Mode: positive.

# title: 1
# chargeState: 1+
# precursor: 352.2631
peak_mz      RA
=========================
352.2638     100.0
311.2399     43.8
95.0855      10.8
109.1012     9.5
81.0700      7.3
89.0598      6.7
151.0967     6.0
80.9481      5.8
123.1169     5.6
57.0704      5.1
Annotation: Fragments with one fitting formula: 123.1169 C9H15+, 109.1012 C8H13+, 95.0855 C7H11+, 89.0598 C4H9O2+, 81.0700 C6H9+, 57.0704 C4H9+. Commonly read as 89.0598 (polyethylene glycol unit), though other structures fit. Formula: undetermined. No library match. Observed at 5.1 min.

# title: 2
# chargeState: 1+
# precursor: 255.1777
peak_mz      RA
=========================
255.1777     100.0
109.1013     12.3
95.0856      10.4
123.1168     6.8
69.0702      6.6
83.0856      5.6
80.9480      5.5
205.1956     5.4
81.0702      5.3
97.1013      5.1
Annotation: Ion formula probably C15H27OS+. Observed at 5.1 min.
Fragment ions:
69.0702 C5H9+ (C10H18OS lost)
81.0702 C6H9+ (C9H18OS lost)
83.0856 C6H11+ (C9H16OS lost)
95.0856 C7H11+ (C8H16OS lost)
97.1013 C7H13+ (C8H14OS lost)
109.1013 C8H13+ (C7H14OS lost)
123.1168 C9H15+ (C6H12OS lost)
205.1956 C15H25+ (H2OS lost)
255.1777 C15H27OS+ (precursor)

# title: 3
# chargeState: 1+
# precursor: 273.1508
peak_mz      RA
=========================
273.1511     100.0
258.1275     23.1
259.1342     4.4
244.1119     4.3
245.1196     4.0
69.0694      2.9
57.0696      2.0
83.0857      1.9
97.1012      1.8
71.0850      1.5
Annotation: Ion formula probably C15H18FN4+. This scan alone may not settle the call. Observed at 5.2 min.
Fragment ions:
57.0696 C4H9+
69.0694 C5H9+
71.0850 C5H11+
83.0857 C6H11+ (C9H7FN4 lost)
97.1012 C7H13+ (C8H5FN4 lost)
244.1119 C13H13FN4+•
245.1196 C13H14FN4+ (C2H4 lost)
258.1275 C14H15FN4+•
259.1342 C14H16FN4+ (CH2 lost)
273.1511 C15H18FN4+ (precursor)

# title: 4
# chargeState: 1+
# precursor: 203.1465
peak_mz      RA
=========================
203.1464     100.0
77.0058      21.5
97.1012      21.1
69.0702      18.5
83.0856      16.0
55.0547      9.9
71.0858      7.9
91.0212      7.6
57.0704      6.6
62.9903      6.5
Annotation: Likely formula C11H22OS ([M+H]+, ion C11H23OS+). Observed at 5.2 min.
Fragment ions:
55.0547 C4H7+ (C7H16OS lost)
57.0704 C4H9+ (C7H14OS lost)
62.9903 CH3OS+ (C10H20 lost)
69.0702 C5H9+ (C6H14OS lost)
71.0858 C5H11+ (C6H12OS lost)
77.0058 C2H5OS+ (C9H18 lost)
83.0856 C6H11+ (C5H12OS lost)
91.0212 C3H7OS+ (C8H16 lost)
97.1012 C7H13+ (C4H10OS lost)
203.1464 C11H23OS+ (precursor)

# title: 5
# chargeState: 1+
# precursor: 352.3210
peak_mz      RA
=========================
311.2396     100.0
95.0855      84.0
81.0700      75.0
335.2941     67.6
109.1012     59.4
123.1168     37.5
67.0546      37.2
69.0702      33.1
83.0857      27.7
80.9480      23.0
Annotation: Ion formula C22H42NO2+; adduct and structure open. Observed at 5.2 min.
Fragment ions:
67.0546 C5H7+
69.0702 C5H9+
81.0700 C6H9+
83.0857 C6H11+
95.0855 C7H11+
109.1012 C8H13+
123.1168 C9H15+
335.2941 C22H39O2+ (NH3 lost)

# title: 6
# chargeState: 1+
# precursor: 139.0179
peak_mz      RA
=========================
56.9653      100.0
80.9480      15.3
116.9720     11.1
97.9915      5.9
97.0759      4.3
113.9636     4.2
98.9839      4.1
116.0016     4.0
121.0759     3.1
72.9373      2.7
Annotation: Reads as inorganic or metal-containing ion. Observed at 5.2 min.

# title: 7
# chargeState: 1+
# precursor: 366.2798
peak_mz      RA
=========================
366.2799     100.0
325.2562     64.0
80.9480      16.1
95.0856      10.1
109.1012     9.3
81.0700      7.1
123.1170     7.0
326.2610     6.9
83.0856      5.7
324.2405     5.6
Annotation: Fragments with one fitting formula: 123.1170 C9H15+, 109.1012 C8H13+, 95.0856 C7H11+, 83.0856 C6H11+, 81.0700 C6H9+. Formula: undetermined. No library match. Observed at 5.2 min.

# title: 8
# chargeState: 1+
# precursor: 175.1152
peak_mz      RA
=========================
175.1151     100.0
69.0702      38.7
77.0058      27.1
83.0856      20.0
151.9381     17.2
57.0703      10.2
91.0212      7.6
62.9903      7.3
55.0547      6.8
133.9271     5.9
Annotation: Ion formula probably C9H19OS+. Observed at 5.2 min.
Fragment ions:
55.0547 C4H7+ (C5H12OS lost)
57.0703 C4H9+ (C5H10OS lost)
62.9903 CH3OS+ (C8H16 lost)
69.0702 C5H9+ (C4H10OS lost)
77.0058 C2H5OS+ (C7H14 lost)
83.0856 C6H11+ (C3H8OS lost)
91.0212 C3H7OS+ (C6H12 lost)
175.1151 C9H19OS+ (precursor)
Chance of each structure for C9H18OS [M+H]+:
CCCCCCCCC=S=O (in silico) 0.13
other 0.87

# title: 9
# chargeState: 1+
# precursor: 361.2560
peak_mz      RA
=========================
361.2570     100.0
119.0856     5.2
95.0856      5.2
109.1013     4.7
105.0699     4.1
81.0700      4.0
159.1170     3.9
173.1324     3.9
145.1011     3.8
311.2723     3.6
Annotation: Fragments with one fitting formula: 173.1324 C13H17+, 159.1170 C12H15+, 145.1011 C11H13+, 119.0856 C9H11+, 109.1013 C8H13+, 105.0699 C8H9+, 95.0856 C7H11+, 81.0700 C6H9+. Ranked ion formulas (unconfirmed): C23H37OS+ 0.37. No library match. Observed at 5.2 min.

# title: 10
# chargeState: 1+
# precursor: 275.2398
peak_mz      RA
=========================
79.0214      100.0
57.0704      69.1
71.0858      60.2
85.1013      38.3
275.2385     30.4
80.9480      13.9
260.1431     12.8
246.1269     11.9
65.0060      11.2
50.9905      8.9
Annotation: Likely formula C16H34OS ([M+H]+, ion C16H35OS+). Observed at 5.2 min.
Fragment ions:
50.9905 H3OS+
57.0704 C4H9+
65.0060 CH5OS+
71.0858 C5H11+
79.0214 C2H7OS+ (C14H28 lost)
85.1013 C6H13+ (C10H22OS lost)
275.2385 C16H35OS+ (precursor)

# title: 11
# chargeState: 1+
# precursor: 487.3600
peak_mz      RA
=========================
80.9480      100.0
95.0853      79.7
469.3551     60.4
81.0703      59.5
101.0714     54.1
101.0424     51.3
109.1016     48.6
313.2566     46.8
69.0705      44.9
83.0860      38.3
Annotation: Fragments with one fitting formula: 109.1016 C8H13+, 101.0714 C4H9N2O+, 95.0853 C7H11+, 83.0860 C6H11+, 81.0703 C6H9+, 69.0705 C5H9+. Formula: undetermined. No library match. Observed at 5.2 min.

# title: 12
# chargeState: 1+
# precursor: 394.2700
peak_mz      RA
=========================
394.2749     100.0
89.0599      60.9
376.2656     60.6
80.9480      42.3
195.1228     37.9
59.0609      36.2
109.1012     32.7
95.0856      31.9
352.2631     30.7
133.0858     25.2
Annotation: Fragments with one fitting formula: 109.1012 C8H13+, 95.0856 C7H11+, 89.0599 C4H9O2+, 59.0609 C2H7N2+. Commonly read as 89.0599 (polyethylene glycol unit), though other structures fit. Formula: undetermined. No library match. Observed at 5.2 min.

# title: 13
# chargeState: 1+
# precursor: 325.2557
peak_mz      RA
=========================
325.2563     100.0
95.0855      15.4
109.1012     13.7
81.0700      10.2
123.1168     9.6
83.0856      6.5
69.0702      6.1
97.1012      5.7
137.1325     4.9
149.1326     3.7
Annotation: Ion formula probably C20H37OS+. Observed at 5.2 min.
Fragment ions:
69.0702 C5H9+
81.0700 C6H9+
83.0856 C6H11+
95.0855 C7H11+
97.1012 C7H13+
109.1012 C8H13+
123.1168 C9H15+
137.1325 C10H17+ (C10H20OS lost)
149.1326 C11H17+ (C9H20OS lost)
325.2563 C20H37OS+ (precursor)

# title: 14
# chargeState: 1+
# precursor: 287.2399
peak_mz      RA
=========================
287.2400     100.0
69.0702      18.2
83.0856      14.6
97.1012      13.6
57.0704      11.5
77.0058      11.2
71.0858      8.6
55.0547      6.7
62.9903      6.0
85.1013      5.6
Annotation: Fragments with one fitting formula: 97.1012 C7H13+, 85.1013 C6H13+, 83.0856 C6H11+, 71.0858 C5H11+, 69.0702 C5H9+, 57.0704 C4H9+, 55.0547 C4H7+. Ranked ion formulas (unconfirmed): C17H35OS+ 0.38. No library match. Observed at 5.3 min.

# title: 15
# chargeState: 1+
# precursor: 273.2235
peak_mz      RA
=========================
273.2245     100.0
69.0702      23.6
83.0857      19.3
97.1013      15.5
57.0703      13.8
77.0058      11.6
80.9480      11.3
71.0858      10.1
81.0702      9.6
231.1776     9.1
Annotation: Losses from the precursor: C3H6 to 231.1776. Fragments with one fitting formula: 97.1013 C7H13+, 83.0857 C6H11+, 81.0702 C6H9+, 71.0858 C5H11+, 69.0702 C5H9+, 57.0703 C4H9+. Ranked ion formulas (unconfirmed): C16H33OS+ 0.26. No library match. Observed at 5.3 min.

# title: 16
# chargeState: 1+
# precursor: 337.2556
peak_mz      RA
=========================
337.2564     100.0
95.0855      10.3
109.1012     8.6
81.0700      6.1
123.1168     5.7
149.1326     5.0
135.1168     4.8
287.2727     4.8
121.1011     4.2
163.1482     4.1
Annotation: Ranked ion formulas (unconfirmed): C21H37OS+ 0.77. Under C21H37OS+: fragments: 287.2727 C21H35+, 163.1482 C12H19+, 149.1326 C11H17+, 135.1168 C10H15+, 123.1168 C9H15+, 121.1011 C9H13+, 109.1012 C8H13+, 95.0855 C7H11+, 81.0700 C6H9+. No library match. Observed at 5.3 min.

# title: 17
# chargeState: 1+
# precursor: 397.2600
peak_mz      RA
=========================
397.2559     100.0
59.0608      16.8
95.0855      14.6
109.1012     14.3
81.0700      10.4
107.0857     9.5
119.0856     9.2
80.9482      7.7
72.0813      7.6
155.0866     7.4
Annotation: Fragments with one fitting formula: 155.0866 C12H11+, 119.0856 C9H11+, 109.1012 C8H13+, 107.0857 C8H11+, 95.0855 C7H11+, 81.0700 C6H9+, 72.0813 C4H10N+, 59.0608 C2H7N2+. Ranked ion formulas (unconfirmed): C23H33N4O2+ 0.27. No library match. Observed at 5.3 min.

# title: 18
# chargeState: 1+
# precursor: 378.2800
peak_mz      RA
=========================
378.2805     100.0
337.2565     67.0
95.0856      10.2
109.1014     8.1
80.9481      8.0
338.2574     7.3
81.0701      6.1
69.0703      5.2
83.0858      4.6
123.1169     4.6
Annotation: Fragments with one fitting formula: 123.1169 C9H15+, 109.1014 C8H13+, 95.0856 C7H11+, 83.0858 C6H11+, 81.0701 C6H9+, 69.0703 C5H9+. Formula: undetermined. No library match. Observed at 5.3 min.

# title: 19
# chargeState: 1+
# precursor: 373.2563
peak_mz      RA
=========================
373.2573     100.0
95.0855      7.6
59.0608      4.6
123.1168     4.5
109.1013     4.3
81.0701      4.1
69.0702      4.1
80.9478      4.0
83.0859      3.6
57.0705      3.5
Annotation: Ion formula probably C20H37O6+. This scan alone may not settle the call. Observed at 5.3 min.
Fragment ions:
57.0705 C4H9+
69.0702 C5H9+
81.0701 C6H9+
83.0859 C6H11+
95.0855 C7H11+
109.1013 C8H13+
123.1168 C9H15+
373.2573 C20H37O6+ (precursor)

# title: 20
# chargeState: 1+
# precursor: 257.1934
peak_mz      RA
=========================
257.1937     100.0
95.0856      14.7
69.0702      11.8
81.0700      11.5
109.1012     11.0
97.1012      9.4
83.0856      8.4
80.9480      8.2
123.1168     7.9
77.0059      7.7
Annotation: Fragments with one fitting formula: 123.1168 C9H15+, 109.1012 C8H13+, 97.1012 C7H13+, 95.0856 C7H11+, 83.0856 C6H11+, 81.0700 C6H9+, 69.0702 C5H9+. Formula: undetermined. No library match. Observed at 5.3 min.

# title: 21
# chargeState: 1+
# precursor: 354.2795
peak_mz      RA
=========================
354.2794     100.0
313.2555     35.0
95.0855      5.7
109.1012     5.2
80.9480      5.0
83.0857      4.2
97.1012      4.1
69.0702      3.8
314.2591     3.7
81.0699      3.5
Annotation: Ion formula probably C24H36NO+. Observed at 5.3 min.

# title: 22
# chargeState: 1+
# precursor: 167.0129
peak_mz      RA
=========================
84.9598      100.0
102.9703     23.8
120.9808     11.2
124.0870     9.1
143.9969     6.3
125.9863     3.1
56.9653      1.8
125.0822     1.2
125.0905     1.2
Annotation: Reads as inorganic or metal-containing ion. Observed at 5.3 min.

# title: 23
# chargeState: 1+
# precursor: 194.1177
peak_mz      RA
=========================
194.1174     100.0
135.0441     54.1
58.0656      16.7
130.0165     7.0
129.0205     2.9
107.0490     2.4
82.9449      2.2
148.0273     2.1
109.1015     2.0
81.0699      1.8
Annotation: Likely formula C11H16NO2 ([M]+, ion C11H16NO2+). Observed at 5.3 min.
Fragment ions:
58.0656 C3H8N+ (C8H8O2 lost)
107.0490 C7H7O+ (C4H9NO lost)
135.0441 C8H7O2+ (C3H9N lost)
194.1174 C11H16NO2+ (precursor)
Chance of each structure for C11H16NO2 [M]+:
(4-carboxyphenyl)methyl-trimethylazanium, C[N+](C)(C)Cc1ccc(C(=O)O)cc1 0.57
(3-carboxyphenyl)methyl-trimethylazanium, C[N+](C)(C)Cc1cccc(C(=O)O)c1 0.06
other 0.37

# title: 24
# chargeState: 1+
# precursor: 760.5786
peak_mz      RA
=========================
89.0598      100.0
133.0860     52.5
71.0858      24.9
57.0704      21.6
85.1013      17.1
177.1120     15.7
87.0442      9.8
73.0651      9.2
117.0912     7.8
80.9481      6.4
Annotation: Tentatively CCCCCCCCCCCCCCOCCOCCOCCOCCOCCOCCOCCOCCOCCOCCOCCOCCO or a related isomer (C38H78O13, [M+NH4]+). Class: Organooxygen compounds. Observed at 5.3 min.
Fragment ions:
57.0704 C4H9+
71.0858 C5H11+
73.0651 C4H9O+
85.1013 C6H13+
87.0442 C4H7O2+
89.0598 C4H9O2+
117.0912 C6H13O2+
133.0860 C6H13O3+
177.1120 C8H17O4+
Chance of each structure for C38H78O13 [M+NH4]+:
CCCCCCCCCCCCCCOCCOCCOCCOCCOCCOCCOCCOCCOCCOCCOCCOCCO 0.53
other 0.47

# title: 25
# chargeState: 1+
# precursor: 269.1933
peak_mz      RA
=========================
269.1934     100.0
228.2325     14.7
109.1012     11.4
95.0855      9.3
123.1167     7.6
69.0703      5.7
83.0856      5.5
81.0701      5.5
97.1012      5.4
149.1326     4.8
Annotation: Fragments with one fitting formula: 149.1326 C11H17+, 123.1167 C9H15+, 109.1012 C8H13+, 97.1012 C7H13+, 95.0855 C7H11+, 83.0856 C6H11+, 81.0701 C6H9+, 69.0703 C5H9+. Formula: undetermined. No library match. Observed at 5.3 min.

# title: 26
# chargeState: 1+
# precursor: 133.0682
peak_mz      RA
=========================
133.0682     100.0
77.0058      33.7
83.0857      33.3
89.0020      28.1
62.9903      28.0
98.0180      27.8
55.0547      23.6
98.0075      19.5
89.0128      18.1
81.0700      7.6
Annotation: Likely formula C6H12OS ([M+H]+, ion C6H13OS+). This scan alone may not settle the call. Observed at 5.4 min.
Fragment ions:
55.0547 C4H7+ (C2H6OS lost)
62.9903 CH3OS+ (C5H10 lost)
77.0058 C2H5OS+ (C4H8 lost)
81.0700 C6H9+ (H4OS lost)
83.0857 C6H11+ (H2OS lost)
133.0682 C6H13OS+ (precursor)
Chance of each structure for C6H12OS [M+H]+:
1-sulfinylhexane, CCCCCC=S=O 0.21
other 0.79

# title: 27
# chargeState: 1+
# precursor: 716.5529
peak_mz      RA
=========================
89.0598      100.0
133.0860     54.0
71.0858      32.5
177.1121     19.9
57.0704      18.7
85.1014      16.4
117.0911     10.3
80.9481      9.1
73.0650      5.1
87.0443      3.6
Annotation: Tentatively CCCCCCCCCCCCCCOCCOCCOCCOCCOCCOCCOCCOCCOCCOCCOCCO or a related isomer (C36H74O12, [M+NH4]+). Class: Organooxygen compounds. Observed at 5.4 min.
Fragment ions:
57.0704 C4H9+
71.0858 C5H11+
73.0650 C4H9O+
85.1014 C6H13+
89.0598 C4H9O2+
117.0911 C6H13O2+
133.0860 C6H13O3+
177.1121 C8H17O4+
Chance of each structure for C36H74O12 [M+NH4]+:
CCCCCCCCCCCCCCOCCOCCOCCOCCOCCOCCOCCOCCOCCOCCOCCO 0.56
other 0.44

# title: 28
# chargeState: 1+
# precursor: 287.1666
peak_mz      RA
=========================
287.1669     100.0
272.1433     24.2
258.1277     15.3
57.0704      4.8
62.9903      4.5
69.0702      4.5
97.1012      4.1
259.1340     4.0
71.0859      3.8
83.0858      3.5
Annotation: Fragments with one fitting formula: 97.1012 C7H13+, 83.0858 C6H11+, 71.0859 C5H11+, 69.0702 C5H9+, 57.0704 C4H9+. Ranked ion formulas (unconfirmed): C15H27O3S+ 0.09. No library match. Observed at 5.4 min.

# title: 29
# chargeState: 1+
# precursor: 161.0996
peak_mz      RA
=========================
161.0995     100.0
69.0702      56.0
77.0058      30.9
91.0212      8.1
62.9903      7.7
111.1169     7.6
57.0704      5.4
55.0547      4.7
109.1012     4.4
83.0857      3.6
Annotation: Likely formula C8H16OS ([M+H]+, ion C8H17OS+). Observed at 5.4 min.
Fragment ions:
55.0547 C4H7+ (C4H10OS lost)
57.0704 C4H9+ (C4H8OS lost)
62.9903 CH3OS+ (C7H14 lost)
69.0702 C5H9+ (C3H8OS lost)
77.0058 C2H5OS+ (C6H12 lost)
83.0857 C6H11+ (C2H6OS lost)
91.0212 C3H7OS+ (C5H10 lost)
109.1012 C8H13+ (H4OS lost)
111.1169 C8H15+ (H2OS lost)
161.0995 C8H17OS+ (precursor)
Chance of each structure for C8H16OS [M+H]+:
1-sulfinyloctane, CCCCCCCC=S=O 0.22
3-butyl-1-oxido-2,3,4,5-tetrahydrothiophen-1-ium, CCCCC1CC[S+]([O-])C1 0.04
2,4,6-trimethylthiane 1-oxide, CC1CC(C)S(=O)C(C)C1 0.04
other 0.70

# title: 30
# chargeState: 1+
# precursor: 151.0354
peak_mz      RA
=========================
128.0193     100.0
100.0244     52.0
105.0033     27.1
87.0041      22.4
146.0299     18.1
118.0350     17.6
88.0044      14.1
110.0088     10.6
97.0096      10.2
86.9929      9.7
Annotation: Probably not a sample metabolite as such: magnesium adduct ion, MgC5H7N2O2+. Observed at 5.4 min.

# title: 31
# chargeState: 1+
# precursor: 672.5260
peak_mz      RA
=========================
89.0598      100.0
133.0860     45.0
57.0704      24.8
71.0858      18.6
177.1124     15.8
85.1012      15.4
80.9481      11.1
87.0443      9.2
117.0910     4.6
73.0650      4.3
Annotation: Tentatively CCCCCCCCCCCCCCOCCOCCOCCOCCOCCOCCOCCOCCOCCOCCO or a related isomer (C34H70O11, [M+NH4]+). Observed at 5.4 min.
Fragment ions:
57.0704 C4H9+
71.0858 C5H11+
73.0650 C4H9O+
85.1012 C6H13+
87.0443 C4H7O2+
89.0598 C4H9O2+
117.0910 C6H13O2+
133.0860 C6H13O3+
177.1124 C8H17O4+
Chance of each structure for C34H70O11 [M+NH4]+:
CCCCCCCCCCCCCCOCCOCCOCCOCCOCCOCCOCCOCCOCCOCCO 0.60
other 0.40

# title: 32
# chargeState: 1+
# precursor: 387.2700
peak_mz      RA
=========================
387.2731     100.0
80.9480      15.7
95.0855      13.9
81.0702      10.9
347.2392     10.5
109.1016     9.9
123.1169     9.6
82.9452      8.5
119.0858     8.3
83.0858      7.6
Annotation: Fragments with one fitting formula: 123.1169 C9H15+, 119.0858 C9H11+, 109.1016 C8H13+, 95.0855 C7H11+, 83.0858 C6H11+, 81.0702 C6H9+. Formula: undetermined. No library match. Observed at 5.4 min.

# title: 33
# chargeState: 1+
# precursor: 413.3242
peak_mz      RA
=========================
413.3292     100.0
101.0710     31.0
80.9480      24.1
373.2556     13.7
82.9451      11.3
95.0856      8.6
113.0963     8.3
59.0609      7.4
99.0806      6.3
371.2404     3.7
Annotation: Fragments with one fitting formula: 101.0710 C4H9N2O+, 95.0856 C7H11+, 59.0609 C2H7N2+. Formula: undetermined. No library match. Observed at 5.4 min.

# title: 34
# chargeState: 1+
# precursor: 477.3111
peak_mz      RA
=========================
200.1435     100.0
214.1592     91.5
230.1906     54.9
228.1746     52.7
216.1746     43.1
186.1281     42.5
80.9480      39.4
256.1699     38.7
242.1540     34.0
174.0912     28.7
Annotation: Ion formula probably C30H41N2O3+. Observed at 5.4 min.
Fragment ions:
174.0912 C11H12NO+
186.1281 C13H16N+
200.1435 C14H18N+
214.1592 C15H20N+
216.1746 C15H22N+
228.1746 C16H22N+
230.1906 C16H24N+
242.1540 C16H20NO+
256.1699 C17H22NO+

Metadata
Source given for the study: environmental samples
Instrument: Q Exactive
Study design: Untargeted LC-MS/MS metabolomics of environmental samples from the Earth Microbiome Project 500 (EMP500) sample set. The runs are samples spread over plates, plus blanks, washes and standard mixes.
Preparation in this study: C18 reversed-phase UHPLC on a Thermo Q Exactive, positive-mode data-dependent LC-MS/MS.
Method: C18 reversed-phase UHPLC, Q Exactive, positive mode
Project: EMP 500 Metabolomics
Accession: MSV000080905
